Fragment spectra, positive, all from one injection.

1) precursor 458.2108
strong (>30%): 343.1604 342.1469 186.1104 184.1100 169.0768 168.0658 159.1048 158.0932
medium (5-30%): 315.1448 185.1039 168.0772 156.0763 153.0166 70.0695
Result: Ion formula probably C18H33N3NaO9+. Another ion of the same compound would help confirm this. RT 10.2 min.
Peak assignments: 315.1448: C15H23O7+ (loss of C3H10N3NaO2); 186.1104: C7H17NNaO3+; 185.1039: C10H14N2Na+; 184.1100: C11H15NNa+; 169.0768: C11H9N2+; 168.0772: C7H10N3O2+; 168.0658: C8H10NO3+; 159.1048: C11H13N+•; 156.0763: C6H10N3O2+; 153.0166: C5H6NaO4+

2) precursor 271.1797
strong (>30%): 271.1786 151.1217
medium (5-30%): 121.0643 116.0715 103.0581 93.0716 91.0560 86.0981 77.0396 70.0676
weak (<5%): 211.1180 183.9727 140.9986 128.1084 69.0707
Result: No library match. Formula: undetermined. Fragments with one fitting formula: 128.1084 C7H14NO+, 77.0396 C6H5+, 69.0707 C5H9+. RT 10.5 min.

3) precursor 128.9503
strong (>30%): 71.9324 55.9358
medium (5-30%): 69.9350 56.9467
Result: Ion C2H3Cl2O2+, likely [M+H]+ of C2H2Cl2O2; structure open. Some main peaks are unassigned, so the spectrum may be mixed. RT 10.4 min.

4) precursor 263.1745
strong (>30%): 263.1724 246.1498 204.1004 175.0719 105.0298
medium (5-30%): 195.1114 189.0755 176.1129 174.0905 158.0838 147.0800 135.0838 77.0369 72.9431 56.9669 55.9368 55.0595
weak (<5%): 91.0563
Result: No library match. Formula: undetermined. Losses from the precursor: NH3 to 246.1498, C3H9N to 204.1004. RT 10.2 min.

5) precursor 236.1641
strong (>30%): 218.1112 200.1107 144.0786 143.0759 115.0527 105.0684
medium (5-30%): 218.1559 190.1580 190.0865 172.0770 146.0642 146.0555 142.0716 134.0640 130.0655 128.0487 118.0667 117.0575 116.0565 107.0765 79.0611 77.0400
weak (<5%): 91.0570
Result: Ion C14H22NO2+, likely [M+H]+ of C14H21NO2; structure open. Some main peaks are unassigned, so the spectrum may be mixed. RT 10.4 min.

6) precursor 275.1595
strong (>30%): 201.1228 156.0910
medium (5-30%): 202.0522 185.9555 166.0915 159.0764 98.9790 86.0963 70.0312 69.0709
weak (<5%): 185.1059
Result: Ion C12H23N2O5+, likely [M+H]+ of C12H22N2O5; structure open. RT 10.3 min.
Peak assignments: 201.1228: C9H17N2O3+ (loss of C3H6O2); 159.0764: C6H11N2O3+ (loss of C6H12O2); 86.0963: C5H12N+ (loss of C7H11NO5); 69.0709: C5H9+
Candidates for C12H22N2O5 [M+H]+, with the chance of each: CCC(=O)OCC(NC(=O)C(N)CC(=O)O)C(C)C, p=0.34; CCCC(COC(=O)CC)NC(=O)C(N)CC(=O)O, p=0.16; other, p=0.50

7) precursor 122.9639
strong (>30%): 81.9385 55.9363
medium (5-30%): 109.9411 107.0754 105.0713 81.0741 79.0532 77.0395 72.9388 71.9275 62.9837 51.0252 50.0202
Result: Likely inorganic or metal-containing ion. RT 10.5 min.

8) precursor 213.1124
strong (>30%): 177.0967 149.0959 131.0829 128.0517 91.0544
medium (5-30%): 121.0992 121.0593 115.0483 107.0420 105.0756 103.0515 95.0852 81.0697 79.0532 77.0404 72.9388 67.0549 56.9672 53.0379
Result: Ion C11H17O4+, likely [M+H]+ of C11H16O4; structure open. Some main peaks are unassigned, so the spectrum may be mixed. RT 10.5 min.

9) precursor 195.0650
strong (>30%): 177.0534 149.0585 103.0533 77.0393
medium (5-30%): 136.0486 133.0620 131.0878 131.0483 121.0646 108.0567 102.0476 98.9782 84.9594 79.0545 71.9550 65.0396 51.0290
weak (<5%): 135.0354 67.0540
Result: Ion C10H11O4+, likely [M+H]+ of C10H10O4; structure open. RT 10.6 min.

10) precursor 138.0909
strong (>30%): 95.0727 94.0661 77.0399
medium (5-30%): 121.0623 110.0971 108.0828 93.0689 81.9399 81.0716 80.0520 79.0575 78.9523 53.0443 51.0266
weak (<5%): 103.0529
Result: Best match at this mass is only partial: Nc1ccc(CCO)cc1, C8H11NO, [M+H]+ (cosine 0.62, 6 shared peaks). Tentative formulas, best first: C8H12NO+ (40% of fragment height). Top candidate: [M+H]+ of C8H11NO. If C8H12NO+: peaks explained: 110.0971 C7H12N+, 94.0661 C6H8N+, 77.0399 C6H5+. Losses from the precursor: CO to 110.0971, CH3NO to 93.0689. RT 10.5 min.

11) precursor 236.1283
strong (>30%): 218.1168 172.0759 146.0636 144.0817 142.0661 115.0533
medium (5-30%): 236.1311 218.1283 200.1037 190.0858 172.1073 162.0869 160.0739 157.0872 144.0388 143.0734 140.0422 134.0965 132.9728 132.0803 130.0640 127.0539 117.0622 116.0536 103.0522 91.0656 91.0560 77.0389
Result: Ion C13H18NO3+, likely [M+H]+ of C13H17NO3; structure open. RT 10.5 min.
Peak assignments: 236.1311: C13H18NO3+ (precursor); 218.1168: C13H16NO2+ (loss of H2O); 190.0858: C11H12NO2+ (loss of C2H6O); 172.0759: C11H10NO+ (loss of C2H8O2); 157.0872: C8H13O3+ (loss of C5H5N); 144.0817: C10H10N+ (loss of C3H8O3); 143.0734: C10H9N+•; 142.0661: C10H8N+ (loss of C3H10O3); 134.0965: C9H12N+ (loss of C4H6O3); 132.0803: C9H10N+ (loss of C4H8O3); 127.0539: C10H7+ (loss of C3H11NO3); 115.0533: C9H7+ (loss of C4H11NO3); 77.0389: C6H5+ (loss of C7H13NO3)

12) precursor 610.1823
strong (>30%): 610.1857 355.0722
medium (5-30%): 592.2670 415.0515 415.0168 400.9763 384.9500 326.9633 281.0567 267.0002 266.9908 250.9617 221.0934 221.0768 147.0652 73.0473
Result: Likely siloxane background ion. RT 10.4 min.

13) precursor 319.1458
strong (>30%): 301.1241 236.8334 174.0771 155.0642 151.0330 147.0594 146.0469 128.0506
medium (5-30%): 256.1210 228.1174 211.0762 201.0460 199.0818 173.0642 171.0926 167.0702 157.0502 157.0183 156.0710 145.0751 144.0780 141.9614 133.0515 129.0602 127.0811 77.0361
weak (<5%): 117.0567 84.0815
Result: Ion formula probably C16H20N3O4+. The selected precursor is its M+1 isotope peak. RT 10.2 min.

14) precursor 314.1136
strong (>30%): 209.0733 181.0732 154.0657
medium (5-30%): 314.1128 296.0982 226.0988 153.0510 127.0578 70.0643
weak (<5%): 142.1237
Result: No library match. Tentative formulas, best first: C14H21NO5P+ (76% of fragment height). Fragments with one fitting formula: 70.0643 C4H8N+. RT 10.3 min.

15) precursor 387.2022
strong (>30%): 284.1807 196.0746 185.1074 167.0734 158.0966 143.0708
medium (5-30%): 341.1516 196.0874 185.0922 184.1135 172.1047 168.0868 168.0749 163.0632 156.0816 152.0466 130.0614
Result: Ion formula probably C20H27N4O4+. RT 10.2 min.
Peak assignments: 341.1516: C19H21N2O4+ (loss of CH6N2); 196.0874: C12H10N3+ (loss of C8H17NO4); 185.1074: C12H13N2+; 185.0922: C8H13N2O3+; 184.1135: C13H14N+; 167.0734: C12H9N+•; 158.0966: C11H12N+; 156.0816: C11H10N+; 152.0466: C6H6N3O2+; 143.0708: C7H11O3+; 130.0614: C4H8N3O2+

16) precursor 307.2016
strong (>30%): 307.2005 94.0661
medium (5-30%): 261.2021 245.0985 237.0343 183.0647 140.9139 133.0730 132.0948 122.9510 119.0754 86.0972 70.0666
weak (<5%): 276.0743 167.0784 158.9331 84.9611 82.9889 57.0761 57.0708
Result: Ion formula probably C17H27N2O3+. RT 10.4 min.

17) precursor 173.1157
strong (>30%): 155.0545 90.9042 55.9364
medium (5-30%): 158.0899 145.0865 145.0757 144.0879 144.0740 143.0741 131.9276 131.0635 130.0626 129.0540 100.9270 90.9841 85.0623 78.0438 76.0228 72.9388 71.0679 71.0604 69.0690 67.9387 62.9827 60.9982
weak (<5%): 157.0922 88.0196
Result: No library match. Formula: undetermined. Fragments with one fitting formula: 69.0690 C5H9+. RT 10.2 min.

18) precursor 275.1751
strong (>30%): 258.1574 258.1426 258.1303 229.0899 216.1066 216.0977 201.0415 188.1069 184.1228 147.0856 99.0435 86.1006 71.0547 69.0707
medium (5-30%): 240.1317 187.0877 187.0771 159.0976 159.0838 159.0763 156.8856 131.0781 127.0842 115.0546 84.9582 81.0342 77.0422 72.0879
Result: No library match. Formula: undetermined. Fragments with one fitting formula: 115.0546 C9H7+, 81.0342 C5H5O+, 69.0707 C5H9+. RT 10.2 min.

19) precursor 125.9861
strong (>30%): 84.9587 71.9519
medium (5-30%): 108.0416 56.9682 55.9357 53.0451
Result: Likely inorganic or metal-containing ion. RT 10.6 min.

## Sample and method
Source given for the study: vinegar
Mass spectrometer: Agilent 5977B,  TripleTOF5600
Material: commercial vinegar
Title: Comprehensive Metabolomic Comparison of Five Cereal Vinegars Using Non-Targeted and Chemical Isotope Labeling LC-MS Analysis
Keywords: GC-MS, LC-MS
